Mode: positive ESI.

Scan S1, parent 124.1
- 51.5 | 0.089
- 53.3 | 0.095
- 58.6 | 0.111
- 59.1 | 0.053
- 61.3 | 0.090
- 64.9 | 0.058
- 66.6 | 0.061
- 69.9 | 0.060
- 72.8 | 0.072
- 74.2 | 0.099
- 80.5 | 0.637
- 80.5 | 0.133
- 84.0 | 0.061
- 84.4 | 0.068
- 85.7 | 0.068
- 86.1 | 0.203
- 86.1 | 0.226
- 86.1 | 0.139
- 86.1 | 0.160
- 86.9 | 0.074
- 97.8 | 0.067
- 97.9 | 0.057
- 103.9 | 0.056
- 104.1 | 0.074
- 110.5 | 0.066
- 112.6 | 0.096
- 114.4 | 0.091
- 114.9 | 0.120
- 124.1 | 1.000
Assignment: Ion formula probably C6H10N3+. This spectrum alone may not be enough to confirm it.

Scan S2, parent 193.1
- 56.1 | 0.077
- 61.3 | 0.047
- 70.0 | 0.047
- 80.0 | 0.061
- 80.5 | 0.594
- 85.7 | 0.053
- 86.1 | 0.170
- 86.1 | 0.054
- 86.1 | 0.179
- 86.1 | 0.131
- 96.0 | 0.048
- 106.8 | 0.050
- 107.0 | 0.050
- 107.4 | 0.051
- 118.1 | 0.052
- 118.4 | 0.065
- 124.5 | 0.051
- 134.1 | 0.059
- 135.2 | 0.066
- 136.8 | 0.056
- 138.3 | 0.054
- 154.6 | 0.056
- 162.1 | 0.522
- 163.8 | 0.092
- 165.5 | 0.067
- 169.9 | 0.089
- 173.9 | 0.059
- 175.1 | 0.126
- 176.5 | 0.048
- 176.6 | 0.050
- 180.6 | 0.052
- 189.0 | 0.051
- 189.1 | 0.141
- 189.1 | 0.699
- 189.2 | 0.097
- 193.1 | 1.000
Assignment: Ion formula probably C10H13N2O2+. This spectrum alone may not be enough to confirm it.

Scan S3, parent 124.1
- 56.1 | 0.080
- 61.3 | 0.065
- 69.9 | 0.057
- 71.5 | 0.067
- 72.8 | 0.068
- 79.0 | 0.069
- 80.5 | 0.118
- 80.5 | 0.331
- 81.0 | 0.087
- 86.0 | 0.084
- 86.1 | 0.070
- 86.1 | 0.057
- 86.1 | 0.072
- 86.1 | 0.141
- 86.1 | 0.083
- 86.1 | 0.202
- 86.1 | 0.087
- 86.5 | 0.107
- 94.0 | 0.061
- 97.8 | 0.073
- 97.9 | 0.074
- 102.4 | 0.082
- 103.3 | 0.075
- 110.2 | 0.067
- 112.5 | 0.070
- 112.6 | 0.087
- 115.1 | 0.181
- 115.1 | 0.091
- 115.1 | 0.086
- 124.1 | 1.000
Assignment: Ion formula probably C6H10N3+. This spectrum alone may not be enough to confirm it.

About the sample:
MS platform: LTQ Orbitrap Discovery (Thermo Scientific)
Material: standard: -Butyryl_carnitine
Run type: standard
Dataset: MetaboLights MTBLS20 - GNPS Annotation of the human adult urinary metabolome and metabolite identification using ultra high performance liquid chromatography coupled to a LTQ-Orbitrap mass spectrometer
MassIVE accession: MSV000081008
